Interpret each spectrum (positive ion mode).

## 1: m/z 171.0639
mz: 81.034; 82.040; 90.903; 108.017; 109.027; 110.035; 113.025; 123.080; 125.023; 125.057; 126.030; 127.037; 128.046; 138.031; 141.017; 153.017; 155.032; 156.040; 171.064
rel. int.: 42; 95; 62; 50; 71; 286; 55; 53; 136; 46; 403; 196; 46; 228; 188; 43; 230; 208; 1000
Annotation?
Tentative composition C8H11O4+. (p = 0.72). It comes off at 1.7 min.
Fragment ions: m/z 109.027 C6H5O2+ loss of C2H6O2 | m/z 110.035 C6H6O2+• | m/z 125.023 C6H5O3+ loss of C2H6O | m/z 126.030 C6H6O3+• | m/z 127.037 C6H7O3+ loss of C2H4O | m/z 138.031 C7H6O3+• | m/z 141.017 C6H5O4+ loss of C2H6 | m/z 155.032 C7H7O4+ loss of CH4 | m/z 156.040 C7H8O4+• | m/z 171.064 C8H11O4+ precursor

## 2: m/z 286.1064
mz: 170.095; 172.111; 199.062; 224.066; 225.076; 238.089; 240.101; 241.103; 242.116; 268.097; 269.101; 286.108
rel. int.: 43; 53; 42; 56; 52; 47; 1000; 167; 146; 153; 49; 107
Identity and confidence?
Ion C16H16NO4+, likely [M+H]+ of C16H15NO4; structure open. (p = 0.82). It comes off at 2.4 min.
Fragment ions: m/z 170.095 C12H12N+ loss of C4H4O4 | m/z 172.111 C12H14N+ loss of C4H2O4 | m/z 240.101 C15H14NO2+ loss of CH2O2 | m/z 242.116 C15H16NO2+ loss of CO2 | m/z 286.108 C16H16NO4+ precursor

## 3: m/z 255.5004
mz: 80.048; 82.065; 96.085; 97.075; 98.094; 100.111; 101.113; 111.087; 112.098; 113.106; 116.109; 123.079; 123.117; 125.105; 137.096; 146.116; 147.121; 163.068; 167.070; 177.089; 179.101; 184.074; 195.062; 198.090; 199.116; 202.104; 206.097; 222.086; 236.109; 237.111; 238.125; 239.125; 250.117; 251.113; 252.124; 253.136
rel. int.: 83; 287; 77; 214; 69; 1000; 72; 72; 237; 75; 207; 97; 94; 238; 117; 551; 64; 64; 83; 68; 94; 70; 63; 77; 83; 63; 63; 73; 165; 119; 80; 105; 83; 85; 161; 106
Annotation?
No formula scored well. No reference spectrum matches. It comes off at 2.5 min.

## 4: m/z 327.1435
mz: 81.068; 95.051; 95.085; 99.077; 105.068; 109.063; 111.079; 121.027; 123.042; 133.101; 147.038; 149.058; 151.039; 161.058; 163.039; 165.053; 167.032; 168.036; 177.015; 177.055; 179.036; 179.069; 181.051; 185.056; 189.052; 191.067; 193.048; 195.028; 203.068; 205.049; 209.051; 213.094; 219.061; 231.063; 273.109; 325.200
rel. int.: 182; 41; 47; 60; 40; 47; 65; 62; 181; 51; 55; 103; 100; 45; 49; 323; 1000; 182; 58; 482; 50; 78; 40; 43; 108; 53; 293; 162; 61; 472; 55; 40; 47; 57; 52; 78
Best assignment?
Ion C16H23O7+, likely [M+H]+ of C16H22O7; structure open. (p = 0.79). It comes off at 2.7 min.
Fragment ions: m/z 95.085 C7H11+ | m/z 111.079 C7H11O+ | m/z 121.027 C7H5O2+ | m/z 133.101 C10H13+ loss of C6H10O7 | m/z 149.058 C9H9O2+ loss of C7H14O5 | m/z 161.058 C10H9O2+ loss of C6H14O5 | m/z 165.053 C9H9O3+ loss of C7H14O4 | m/z 167.032 C8H7O4+ loss of C8H16O3 | m/z 179.069 C10H11O3+ loss of C6H12O4 | m/z 193.048 C10H9O4+ loss of C6H14O3 | m/z 195.028 C9H7O5+ loss of C7H16O2 | m/z 231.063 C13H11O4+ loss of C3H12O3 | m/z 273.109 C16H17O4+ loss of 3 H2O

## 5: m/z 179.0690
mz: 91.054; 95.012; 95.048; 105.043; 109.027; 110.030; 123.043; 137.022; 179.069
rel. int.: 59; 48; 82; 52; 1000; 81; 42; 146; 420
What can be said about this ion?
The ion is C10H11O3+. (p = 0.92). It comes off at 2.9 min.
Candidates, with the chance of each: Maltyl isobutyrate, Cc1occc(=O)c1OC(=O)C(C)C as [M+H-H2O]+ 0.21 | CCCOc1ccc(C=O)c2c1O2 as [M+H]+ 0.05 | something else 0.74
Fragment ions: m/z 91.054 C7H7+ loss of C3H4O3 | m/z 95.012 C5H3O2+ loss of C5H8O | m/z 95.048 C6H7O+ loss of C4H4O2 | m/z 109.027 C6H5O2+ loss of C4H6O | m/z 137.022 C7H5O3+ loss of C3H6 | m/z 179.069 C10H11O3+ precursor

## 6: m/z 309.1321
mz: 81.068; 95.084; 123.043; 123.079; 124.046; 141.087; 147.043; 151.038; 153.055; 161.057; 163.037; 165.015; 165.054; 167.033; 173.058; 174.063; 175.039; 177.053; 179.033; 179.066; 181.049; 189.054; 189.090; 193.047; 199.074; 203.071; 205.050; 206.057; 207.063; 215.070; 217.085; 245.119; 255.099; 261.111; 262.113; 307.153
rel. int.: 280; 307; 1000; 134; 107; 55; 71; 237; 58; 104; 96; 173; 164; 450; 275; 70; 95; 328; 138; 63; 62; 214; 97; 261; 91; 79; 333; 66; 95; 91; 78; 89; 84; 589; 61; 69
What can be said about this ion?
Likely 11-Hydroxycurvularin, CC1CCCC(O)CC(=O)c2c(O)cc(O)cc2CC(=O)O1 or a close isomer (C16H20O6, [M+H]+). (p = 0.73). It comes off at 2.9 min.
Candidates for C16H20O6 [M+H]+, with the chance of each: 11-Hydroxycurvularin, CC1CCCC(O)CC(=O)c2c(O)cc(O)cc2CC(=O)O1 0.15 | something else 0.85
Fragment ions: m/z 95.084 C7H11+ | m/z 123.079 C8H11O+ loss of C8H10O5 | m/z 147.043 C9H7O2+ loss of C7H14O4 | m/z 151.038 C8H7O3+ loss of C8H14O3 | m/z 163.037 C9H7O3+ loss of C7H14O3 | m/z 165.054 C9H9O3+ loss of C7H12O3 | m/z 167.033 C8H7O4+ loss of C8H14O2 | m/z 173.058 C11H9O2+ loss of C5H12O4 | m/z 177.053 C10H9O3+ loss of C6H12O3 | m/z 179.033 C9H7O4+ loss of C7H14O2 | m/z 181.049 C9H9O4+ loss of C7H12O2 | m/z 189.090 C12H13O2+ loss of C4H8O4 | m/z 193.047 C10H9O4+ loss of C6H12O2 | m/z 199.074 C13H11O2+ loss of C3H10O4 | m/z 207.063 C11H11O4+ loss of C5H10O2 | m/z 217.085 C13H13O3+ loss of C3H8O3 | m/z 255.099 C16H15O3+ loss of 3 H2O | m/z 261.111 C15H17O4+ loss of CH4O2

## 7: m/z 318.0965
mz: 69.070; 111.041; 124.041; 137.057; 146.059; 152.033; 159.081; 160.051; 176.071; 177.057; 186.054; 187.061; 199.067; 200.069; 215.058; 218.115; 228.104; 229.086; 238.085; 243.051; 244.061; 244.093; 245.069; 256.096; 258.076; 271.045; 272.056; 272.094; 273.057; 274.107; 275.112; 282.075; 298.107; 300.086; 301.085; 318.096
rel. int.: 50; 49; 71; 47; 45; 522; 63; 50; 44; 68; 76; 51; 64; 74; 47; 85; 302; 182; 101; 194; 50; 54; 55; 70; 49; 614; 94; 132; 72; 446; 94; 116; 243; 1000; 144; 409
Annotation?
Tentative composition C16H16NO6+. It comes off at 3.2 min.

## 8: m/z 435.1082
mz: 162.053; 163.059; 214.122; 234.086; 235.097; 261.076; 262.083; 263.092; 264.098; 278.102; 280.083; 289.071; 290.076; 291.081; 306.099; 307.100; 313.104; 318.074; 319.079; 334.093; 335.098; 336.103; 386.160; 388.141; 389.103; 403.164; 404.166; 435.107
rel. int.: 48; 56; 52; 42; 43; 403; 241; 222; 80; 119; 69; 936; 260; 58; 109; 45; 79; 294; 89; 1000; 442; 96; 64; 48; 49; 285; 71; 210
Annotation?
The ion is C19H24NaO8S+. A better scan would help confirm this. It comes off at 3.3 min.

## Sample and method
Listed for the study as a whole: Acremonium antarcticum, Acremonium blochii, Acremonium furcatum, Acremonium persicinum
MS platform: impact HD
Preparation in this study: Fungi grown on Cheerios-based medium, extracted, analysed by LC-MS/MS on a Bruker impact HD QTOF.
Method: LC-MS/MS, Bruker impact HD
Medium: Cheerios-based medium
Project: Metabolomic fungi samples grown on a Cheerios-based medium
Tags: Metabolomic, fungi, Microbes, Cheerios
MassIVE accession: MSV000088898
